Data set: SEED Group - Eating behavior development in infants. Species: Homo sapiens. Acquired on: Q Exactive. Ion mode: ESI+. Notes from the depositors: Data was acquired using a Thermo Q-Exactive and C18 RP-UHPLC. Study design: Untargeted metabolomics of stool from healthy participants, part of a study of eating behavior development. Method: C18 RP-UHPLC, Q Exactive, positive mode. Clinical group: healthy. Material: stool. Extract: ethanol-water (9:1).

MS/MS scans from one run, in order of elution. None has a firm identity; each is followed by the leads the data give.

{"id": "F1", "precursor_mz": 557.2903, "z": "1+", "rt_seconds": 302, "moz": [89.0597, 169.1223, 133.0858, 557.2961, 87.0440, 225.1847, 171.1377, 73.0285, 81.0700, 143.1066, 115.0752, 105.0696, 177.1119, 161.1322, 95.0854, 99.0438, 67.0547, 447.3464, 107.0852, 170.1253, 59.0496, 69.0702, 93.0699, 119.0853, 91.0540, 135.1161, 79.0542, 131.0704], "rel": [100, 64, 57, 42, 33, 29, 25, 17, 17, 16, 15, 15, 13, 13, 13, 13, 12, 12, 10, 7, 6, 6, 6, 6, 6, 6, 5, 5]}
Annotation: Small ions: 169.1223 C10H17O2+, 161.1322 C12H17+, 143.1066 C8H15O2+, 135.1161 C10H15+, 119.0853 C9H11+, 115.0752 C6H11O2+, 107.0852 C8H11+, 105.0696 C8H9+, 95.0854 C7H11+, 93.0699 C7H9+, 91.0540 C7H7+, 89.0597 C4H9O2+, 87.0440 C4H7O2+, 81.0700 C6H9+, 79.0542 C6H7+, 73.0285 C3H5O2+, 69.0702 C5H9+, 67.0547 C5H7+, 59.0496 C3H7O+. Tentative formulas, best first: C23H45N2O13+, score 0.24.

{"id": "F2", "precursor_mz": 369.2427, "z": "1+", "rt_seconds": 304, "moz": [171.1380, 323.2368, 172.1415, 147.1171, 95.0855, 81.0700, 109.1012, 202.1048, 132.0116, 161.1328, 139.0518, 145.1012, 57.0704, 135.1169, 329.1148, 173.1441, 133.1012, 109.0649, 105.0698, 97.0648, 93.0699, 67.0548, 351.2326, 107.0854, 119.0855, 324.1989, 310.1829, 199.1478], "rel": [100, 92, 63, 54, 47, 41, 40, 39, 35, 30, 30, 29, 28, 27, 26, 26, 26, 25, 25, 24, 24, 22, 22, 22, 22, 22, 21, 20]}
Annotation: Ion formula probably C24H33O3+. This scan alone may not settle the call. (p = 0.80).
Peak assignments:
  57.0704 = C4H9+
  67.0548 = C5H7+
  81.0700 = C6H9+
  93.0699 = C7H9+
  95.0855 = C7H11+
  97.0648 = C6H9O+
  105.0698 = C8H9+
  107.0854 = C8H11+
  109.0649 = C7H9O+
  109.1012 = C8H13+
  119.0855 = C9H11+
  135.1169 = C10H15+
  145.1012 = C11H13+
  147.1171 = C11H15+
  161.1328 = C12H17+
  171.1380 = C10H19O2+
  199.1478 = C15H19+
  323.2368 = C23H31O+ (CH2O2 lost)
  351.2326 = C24H31O2+ (H2O lost)

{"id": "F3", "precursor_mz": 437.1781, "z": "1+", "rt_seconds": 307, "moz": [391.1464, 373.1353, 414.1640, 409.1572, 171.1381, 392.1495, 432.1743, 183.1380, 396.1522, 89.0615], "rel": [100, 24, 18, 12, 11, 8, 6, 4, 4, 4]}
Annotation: Ion formula probably C20H30NaO9+. The call may need more than this one scan. Much of the strong signal is not assigned to this ion.

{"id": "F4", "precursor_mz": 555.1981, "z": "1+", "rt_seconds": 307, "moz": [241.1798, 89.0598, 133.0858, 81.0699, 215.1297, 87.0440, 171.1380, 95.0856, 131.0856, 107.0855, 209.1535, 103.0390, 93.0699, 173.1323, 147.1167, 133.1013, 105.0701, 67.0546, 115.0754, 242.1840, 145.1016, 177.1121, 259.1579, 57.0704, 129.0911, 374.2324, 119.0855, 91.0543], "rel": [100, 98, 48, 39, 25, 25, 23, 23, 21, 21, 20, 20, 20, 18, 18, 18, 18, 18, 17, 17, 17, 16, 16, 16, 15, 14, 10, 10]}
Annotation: Small ions: 173.1323 C13H17+, 171.1380 C10H19O2+, 147.1167 C11H15+, 145.1016 C11H13+, 131.0856 C10H11+, 129.0911 C7H13O2+, 119.0855 C9H11+, 115.0754 C6H11O2+, 107.0855 C8H11+, 105.0701 C8H9+, 103.0390 C4H7O3+, 95.0856 C7H11+, 93.0699 C7H9+, 91.0543 C7H7+, 89.0598 C4H9O2+, 87.0440 C4H7O2+, 81.0699 C6H9+, 67.0546 C5H7+, 57.0704 C4H9+.

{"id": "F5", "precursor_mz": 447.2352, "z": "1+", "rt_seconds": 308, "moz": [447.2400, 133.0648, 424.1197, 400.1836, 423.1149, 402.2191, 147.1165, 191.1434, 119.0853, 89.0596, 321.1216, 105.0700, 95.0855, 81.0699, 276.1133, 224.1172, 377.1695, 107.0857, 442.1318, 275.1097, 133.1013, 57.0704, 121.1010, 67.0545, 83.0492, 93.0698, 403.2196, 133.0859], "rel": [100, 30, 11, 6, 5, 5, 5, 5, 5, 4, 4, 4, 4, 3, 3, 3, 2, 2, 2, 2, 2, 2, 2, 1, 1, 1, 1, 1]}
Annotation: Small ions: 147.1165 C11H15+, 121.1010 C9H13+, 119.0853 C9H11+, 107.0857 C8H11+, 105.0700 C8H9+, 95.0855 C7H11+, 89.0596 C4H9O2+, 81.0699 C6H9+, 57.0704 C4H9+.

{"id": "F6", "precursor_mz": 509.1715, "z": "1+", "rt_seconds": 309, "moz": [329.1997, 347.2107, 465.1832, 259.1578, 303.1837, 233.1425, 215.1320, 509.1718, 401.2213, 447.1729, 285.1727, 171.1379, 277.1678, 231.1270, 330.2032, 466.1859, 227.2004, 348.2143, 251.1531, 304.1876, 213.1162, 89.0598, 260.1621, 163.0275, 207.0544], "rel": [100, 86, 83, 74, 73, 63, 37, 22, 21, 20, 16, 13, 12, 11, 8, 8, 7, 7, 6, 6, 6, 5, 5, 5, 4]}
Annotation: Neutral losses: CO2 to 465.1832. Small ions: 171.1379 C10H19O2+, 89.0598 C4H9O2+.

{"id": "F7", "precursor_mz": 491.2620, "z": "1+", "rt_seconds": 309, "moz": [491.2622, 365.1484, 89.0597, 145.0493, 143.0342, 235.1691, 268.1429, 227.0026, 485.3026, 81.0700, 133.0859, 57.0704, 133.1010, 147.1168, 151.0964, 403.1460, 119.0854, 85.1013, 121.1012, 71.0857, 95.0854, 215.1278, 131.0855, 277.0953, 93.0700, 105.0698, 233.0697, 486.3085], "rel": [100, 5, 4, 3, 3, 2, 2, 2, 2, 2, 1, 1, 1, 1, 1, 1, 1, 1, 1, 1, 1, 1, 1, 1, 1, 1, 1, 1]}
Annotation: Small ions: 147.1168 C11H15+, 131.0855 C10H11+, 121.1012 C9H13+, 119.0854 C9H11+, 105.0698 C8H9+, 95.0854 C7H11+, 93.0700 C7H9+, 89.0597 C4H9O2+, 85.1013 C6H13+, 81.0700 C6H9+, 71.0857 C5H11+, 57.0704 C4H9+.

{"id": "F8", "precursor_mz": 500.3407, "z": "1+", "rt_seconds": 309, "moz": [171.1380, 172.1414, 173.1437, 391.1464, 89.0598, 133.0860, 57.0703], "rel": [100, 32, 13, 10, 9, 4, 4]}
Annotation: Small ions: 171.1380 C10H19O2+, 89.0598 C4H9O2+.
